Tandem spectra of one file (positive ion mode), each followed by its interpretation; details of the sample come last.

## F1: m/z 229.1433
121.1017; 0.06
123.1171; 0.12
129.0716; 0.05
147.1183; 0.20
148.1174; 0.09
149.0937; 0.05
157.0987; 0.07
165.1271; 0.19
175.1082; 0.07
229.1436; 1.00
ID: The ion is C12H21O4+. This scan alone may not settle the call. Retention time: 230 s.

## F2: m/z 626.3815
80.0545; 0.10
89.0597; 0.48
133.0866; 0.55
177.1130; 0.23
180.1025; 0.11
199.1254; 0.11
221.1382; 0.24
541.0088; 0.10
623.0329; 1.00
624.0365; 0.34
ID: Small ions: 133.0866 C6H13O3+, 89.0597 C4H9O2+. Retention time: 220 s.

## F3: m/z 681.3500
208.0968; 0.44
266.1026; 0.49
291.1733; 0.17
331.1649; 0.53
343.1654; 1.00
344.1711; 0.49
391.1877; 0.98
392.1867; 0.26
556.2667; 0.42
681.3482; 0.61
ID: Ranked ion formulas (unconfirmed): C36H49N4O9+, score 0.17. Retention time: 240 s.

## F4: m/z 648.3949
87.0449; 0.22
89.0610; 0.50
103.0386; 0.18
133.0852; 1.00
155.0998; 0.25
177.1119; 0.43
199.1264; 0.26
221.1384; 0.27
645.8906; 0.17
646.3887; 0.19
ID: Tentative composition C32H58NO12+. This scan alone may not settle the call. Estimated probability 0.78. Retention time: 222 s.

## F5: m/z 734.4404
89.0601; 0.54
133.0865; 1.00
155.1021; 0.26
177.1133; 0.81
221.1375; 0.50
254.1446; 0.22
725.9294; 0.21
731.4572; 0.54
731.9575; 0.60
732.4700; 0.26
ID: Small ions: 133.0865 C6H13O3+, 89.0601 C4H9O2+. Retention time: 227 s.

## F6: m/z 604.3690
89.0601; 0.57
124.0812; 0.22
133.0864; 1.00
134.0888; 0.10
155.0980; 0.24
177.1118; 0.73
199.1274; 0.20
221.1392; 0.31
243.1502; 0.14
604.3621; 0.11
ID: Tentative composition C30H54NO11+. This scan alone may not settle the call. Estimated probability 0.89. Retention time: 219 s.

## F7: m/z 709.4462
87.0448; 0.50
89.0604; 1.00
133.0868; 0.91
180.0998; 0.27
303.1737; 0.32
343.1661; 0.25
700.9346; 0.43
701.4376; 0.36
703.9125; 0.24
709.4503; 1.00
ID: Tentative composition C34H65N2O13+. This ion alone may not settle the call. Estimated probability 0.57. Retention time: 225 s.

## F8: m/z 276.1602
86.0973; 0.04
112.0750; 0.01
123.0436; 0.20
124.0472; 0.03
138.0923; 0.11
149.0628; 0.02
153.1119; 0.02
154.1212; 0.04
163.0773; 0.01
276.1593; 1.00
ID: Likely formula C16H21NO3 ([M+H]+, ion C16H22NO3+). This scan alone may not settle the call. Estimated probability 0.78. Retention time: 225 s.

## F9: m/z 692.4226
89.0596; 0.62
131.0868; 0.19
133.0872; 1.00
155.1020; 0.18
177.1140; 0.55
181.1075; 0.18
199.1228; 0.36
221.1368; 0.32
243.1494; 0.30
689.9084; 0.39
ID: Tentative composition C34H62NO13+. This scan alone may not settle the call. Retention time: 226 s.

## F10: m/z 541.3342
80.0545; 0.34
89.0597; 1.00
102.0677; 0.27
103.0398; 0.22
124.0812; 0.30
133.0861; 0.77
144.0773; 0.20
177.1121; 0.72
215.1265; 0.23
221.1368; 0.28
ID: Tentative composition C27H50NaO9+. The call may need more than this one scan. Estimated probability 0.67. Retention time: 233 s.
Chance of each structure for C27H50O9 [M+Na]+: CCCCCCCCC(CC(=O)O)OC(=O)CC(CCCCCCC)OC1OC(C)C(O)C(O)C1O (in silico) (0.09); CCCCCCCC(CC(=O)OC)OC(=O)CC(CCCCCCC)OC1OC(C)C(O)C(O)C1O (in silico) (0.03); none of these (0.88)

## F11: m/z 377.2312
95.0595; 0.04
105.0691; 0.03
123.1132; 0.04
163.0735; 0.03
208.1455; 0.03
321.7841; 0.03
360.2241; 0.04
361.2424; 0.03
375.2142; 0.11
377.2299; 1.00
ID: No confident match or formula. Retention time: 239 s.

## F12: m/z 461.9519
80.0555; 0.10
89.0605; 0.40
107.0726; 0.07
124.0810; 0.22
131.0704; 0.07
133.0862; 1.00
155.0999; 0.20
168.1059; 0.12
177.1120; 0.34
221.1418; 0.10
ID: Small ions: 133.0862 C6H13O3+, 131.0704 C6H11O3+, 89.0605 C4H9O2+. Retention time: 226 s.

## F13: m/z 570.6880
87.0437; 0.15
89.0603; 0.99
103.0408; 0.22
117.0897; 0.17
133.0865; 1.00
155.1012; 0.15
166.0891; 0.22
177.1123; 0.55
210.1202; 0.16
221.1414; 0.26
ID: Small ions: 133.0865 C6H13O3+, 89.0603 C4H9O2+, 87.0437 C4H7O2+. Retention time: 235 s.

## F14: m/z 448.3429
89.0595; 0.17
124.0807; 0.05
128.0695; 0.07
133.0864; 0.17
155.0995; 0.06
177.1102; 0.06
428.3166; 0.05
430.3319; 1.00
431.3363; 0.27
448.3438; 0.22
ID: The ion is C27H46NO4+. This scan alone may not settle the call. Estimated probability 0.94. Retention time: 223 s.

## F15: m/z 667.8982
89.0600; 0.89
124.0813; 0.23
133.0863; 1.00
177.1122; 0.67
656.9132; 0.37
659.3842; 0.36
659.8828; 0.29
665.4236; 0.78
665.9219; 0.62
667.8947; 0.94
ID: Small ions: 133.0863 C6H13O3+, 89.0600 C4H9O2+. Retention time: 221 s.

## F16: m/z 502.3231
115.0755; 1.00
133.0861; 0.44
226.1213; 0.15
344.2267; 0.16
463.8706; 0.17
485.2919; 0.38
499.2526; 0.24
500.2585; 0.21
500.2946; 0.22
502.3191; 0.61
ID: Small ions: 133.0861 C6H13O3+, 115.0755 C6H11O2+. Retention time: 220 s.

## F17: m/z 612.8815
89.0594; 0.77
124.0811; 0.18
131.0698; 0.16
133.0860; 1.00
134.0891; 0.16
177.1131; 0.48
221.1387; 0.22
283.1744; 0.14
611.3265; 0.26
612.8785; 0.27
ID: Small ions: 133.0860 C6H13O3+, 89.0594 C4H9O2+. Retention time: 219 s.

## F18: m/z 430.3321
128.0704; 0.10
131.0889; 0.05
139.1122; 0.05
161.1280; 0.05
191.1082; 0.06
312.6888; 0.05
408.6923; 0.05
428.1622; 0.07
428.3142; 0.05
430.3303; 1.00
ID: Fragments: 139.1122 C9H15O+, 128.0704 C6H10NO2+. The ion is C27H44NO3+. Retention time: 228 s.

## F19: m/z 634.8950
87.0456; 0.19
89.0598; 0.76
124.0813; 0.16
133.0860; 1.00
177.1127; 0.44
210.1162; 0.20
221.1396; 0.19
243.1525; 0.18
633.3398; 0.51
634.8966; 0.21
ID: Small ions: 133.0860 C6H13O3+, 89.0598 C4H9O2+. Retention time: 219 s.

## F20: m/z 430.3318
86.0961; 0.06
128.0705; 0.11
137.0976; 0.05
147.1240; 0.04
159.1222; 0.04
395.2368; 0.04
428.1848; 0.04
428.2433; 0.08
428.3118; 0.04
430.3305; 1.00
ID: Main product ions: 128.0705 C6H10NO2+, 86.0961 C5H12N+. The ion is C27H44NO3+. Retention time: 230 s.

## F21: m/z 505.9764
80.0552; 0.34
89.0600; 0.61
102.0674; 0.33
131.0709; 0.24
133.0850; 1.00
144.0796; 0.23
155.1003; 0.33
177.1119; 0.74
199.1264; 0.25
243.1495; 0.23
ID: Small ions: 131.0709 C6H11O3+, 89.0600 C4H9O2+. Retention time: 230 s.

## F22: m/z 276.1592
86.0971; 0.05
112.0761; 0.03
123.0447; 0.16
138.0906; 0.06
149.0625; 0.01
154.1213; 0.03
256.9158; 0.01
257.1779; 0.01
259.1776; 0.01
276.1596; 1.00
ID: Likely formula C16H21NO3 ([M+H]+, ion C16H22NO3+). This scan alone may not settle the call. Estimated probability 0.78. Retention time: 226 s.

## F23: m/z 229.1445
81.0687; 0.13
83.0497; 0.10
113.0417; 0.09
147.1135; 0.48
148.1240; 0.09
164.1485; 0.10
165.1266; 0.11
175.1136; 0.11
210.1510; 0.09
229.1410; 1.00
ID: Losses from the precursor: 3 H2O to 175.1136. Small ions: 83.0497 C5H7O+. Retention time: 231 s.

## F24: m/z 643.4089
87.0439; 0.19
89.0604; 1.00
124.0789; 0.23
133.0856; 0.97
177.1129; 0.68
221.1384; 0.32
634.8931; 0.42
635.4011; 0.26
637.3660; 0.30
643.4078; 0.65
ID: Small ions: 89.0604 C4H9O2+, 87.0439 C4H7O2+. Retention time: 220 s.

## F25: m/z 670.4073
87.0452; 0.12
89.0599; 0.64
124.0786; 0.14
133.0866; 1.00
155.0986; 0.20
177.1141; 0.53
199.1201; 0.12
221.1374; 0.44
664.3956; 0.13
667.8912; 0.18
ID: Small ions: 133.0866 C6H13O3+, 89.0599 C4H9O2+. Retention time: 224 s.

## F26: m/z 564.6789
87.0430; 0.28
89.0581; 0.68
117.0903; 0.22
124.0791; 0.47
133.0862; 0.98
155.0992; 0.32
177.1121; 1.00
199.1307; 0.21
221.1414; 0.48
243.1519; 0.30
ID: Small ions: 133.0862 C6H13O3+. Retention time: 235 s.

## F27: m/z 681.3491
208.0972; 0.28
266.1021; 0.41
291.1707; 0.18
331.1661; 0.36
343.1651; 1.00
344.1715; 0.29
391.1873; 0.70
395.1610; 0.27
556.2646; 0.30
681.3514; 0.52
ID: Ranked ion formulas (unconfirmed): C36H49N4O9+, score 0.19. Retention time: 241 s.

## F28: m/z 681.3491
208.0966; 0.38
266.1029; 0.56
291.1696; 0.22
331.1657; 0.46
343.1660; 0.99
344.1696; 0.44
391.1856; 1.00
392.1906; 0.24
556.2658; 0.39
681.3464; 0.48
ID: Ranked ion formulas (unconfirmed): C36H49N4O9+, score 0.13. Retention time: 239 s.

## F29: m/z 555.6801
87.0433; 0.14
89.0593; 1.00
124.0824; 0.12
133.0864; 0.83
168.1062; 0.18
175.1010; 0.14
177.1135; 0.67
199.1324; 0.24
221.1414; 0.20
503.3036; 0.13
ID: Small ions: 133.0864 C6H13O3+, 89.0593 C4H9O2+. Retention time: 234 s.

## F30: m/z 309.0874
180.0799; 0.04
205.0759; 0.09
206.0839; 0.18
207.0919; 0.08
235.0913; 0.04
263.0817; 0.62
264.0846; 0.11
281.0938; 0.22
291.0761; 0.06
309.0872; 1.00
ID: Assigned ions: 291.0761 C17H11N2O3+, 263.0817 C16H11N2O2+, 207.0919 C14H11N2+, 205.0759 C14H9N2+, 180.0799 C13H10N+. [M+H]+ of C17H12N2O4, probably Flazin, O=C(O)c1cc2c([nH]c3ccccc32)c(-c2ccc(CO)o2)n1. Estimated probability 0.80. Retention time: 218 s.
Chance of each structure for C17H12N2O4 [M+H]+: Flazin, O=C(O)c1cc2c([nH]c3ccccc32)c(-c2ccc(CO)o2)n1 (0.80); none of these (0.20)

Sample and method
Source: Homo sapiens
Acquired on: maXis
Study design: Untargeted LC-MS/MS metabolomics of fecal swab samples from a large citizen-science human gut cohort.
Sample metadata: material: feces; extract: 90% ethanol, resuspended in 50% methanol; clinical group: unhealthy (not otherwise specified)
Data set: AmericanGut3K dataset
Accession: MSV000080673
